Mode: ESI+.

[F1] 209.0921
84.0810 ... 1000 = C5H10N+ / 191.1185 ... 297 / 209.0925 ... 232 = C10H13N2O3+ (precursor) / 164.1076 ... 97 / 150.0554 ... 85 = C8H8NO2+ / 148.1126 ... 53 / 166.0869 ... 47 = C9H12NO2+ / 163.0869 ... 40 / 191.0819 ... 27 / 192.1023 ... 26 / 56.0496 ... 25 / 101.0601 ... 24 / 70.0654 ... 23 / 181.0974 ... 21 / 162.0918 ... 21 / 109.0764 ... 20
Annotation: C10H13N2O3+; most likely C10H12N2O3 as [M+H]+. No structure assigned. (p = 0.80). CE 30.

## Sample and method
Acquired on: Thermo Orbitrap Exploris 480
Extract: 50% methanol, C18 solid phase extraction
Clinical group: healthy control
Material: feces
Run details: sample source: Fecal sample; chromatography: Reversed phase; CORTECS UPLC T3 (50 x 2.1mm, 1.6um); condition: Control
Study: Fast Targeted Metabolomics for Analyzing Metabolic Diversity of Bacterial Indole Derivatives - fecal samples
